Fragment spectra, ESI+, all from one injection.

{"title": "F1", "pepmass": 287.1158, "energy": 27.5, "mzs": [287.1155, 72.0816, 206.1177, 270.0890, 163.0390, 199.0157, 223.1441, 123.0442, 171.0206, 84.0815, 98.0605, 251.1386, 70.0660, 135.0444], "intensities": [100, 67, 47, 38, 26, 24, 20, 16, 16, 12, 12, 11, 10, 9], "annotation": ["precursor", "C4H10N+", "C12H16NO2+ (loss of CH4ClNO)", "C13H17ClNO3+ (loss of NH3)", "", "C9H8ClO3+ (loss of C4H12N2)", "C12H19N2O2+ (loss of CHClO)", "C7H7O2+", "C8H8ClO2+", "C5H10N+", "C5H8NO+", "C13H19N2O3+ (loss of HCl)", "C4H8N+", "C8H7O2+"]}
Likely formula C13H19ClN2O3 ([M+H]+, ion C13H20ClN2O3+). Estimated probability 0.89.
Candidates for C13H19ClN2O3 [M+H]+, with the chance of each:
  NCCCCNC(=O)C(Cl)Cc1ccc(O)c(O)c1 (in silico), p=0.21
  something else, p=0.79

{"title": "F2", "pepmass": 287.0916, "energy": 27.5, "mzs": [107.0496, 170.0964, 144.0807, 202.1465, 131.0493, 239.0700, 171.1041, 119.0494, 251.0702, 269.0811, 257.0812, 91.0549, 287.0909, 151.0392], "intensities": [100, 75, 36, 35, 34, 31, 28, 28, 23, 21, 20, 17, 15, 11], "annotation": ["C7H7O+", "", "", "", "C9H7O+", "C15H11O3+ (loss of CH4O2)", "", "C8H7O+", "C16H11O3+ (loss of 2 H2O)", "C16H13O4+ (loss of H2O)", "C15H13O4+ (loss of CH2O)", "C7H7+", "precursor", "C8H7O3+"]}
Tentatively O=C(O)c1ccc2c(c1)C(CO)C(c1ccc(O)cc1)O2 or a related isomer (C16H14O5, [M+H]+). Estimated probability 0.50.
Candidates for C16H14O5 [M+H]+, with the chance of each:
  O=C(O)c1ccc2c(c1)C(CO)C(c1ccc(O)cc1)O2, p=0.29
  something else, p=0.71

{"title": "F3", "pepmass": 287.0810, "energy": 27.5, "mzs": [177.0676, 287.0807, 97.0055, 99.0810, 81.0706, 135.0208, 111.0209, 79.0549, 174.0876, 144.0811, 69.0344, 170.0965, 71.0499, 70.0658], "intensities": [100, 47, 24, 15, 15, 9, 8, 5, 3, 3, 3, 3, 2, 2], "annotation": ["C7H14O3P+ (piece *CC1(CC)COP(C)(=O)OC1)", "precursor", "CH6O3P+", "C6H11O+", "C6H9+", "C4H8O3P+", "C2H8O3P+", "C6H7+", "", "", "", "", "", ""]}
[M+H]+ of C9H20O6P2, probably CCC1(COP(C)(=O)OC)COP(C)(=O)OC1. Class: Organooxygen compounds. Estimated probability 0.77.
Candidates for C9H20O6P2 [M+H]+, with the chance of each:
  CCC1(COP(C)(=O)OC)COP(C)(=O)OC1, p=0.77
  something else, p=0.23

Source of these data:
Study organism: Selaginella moellendorffii
MS platform: Q Exactive
Dataset: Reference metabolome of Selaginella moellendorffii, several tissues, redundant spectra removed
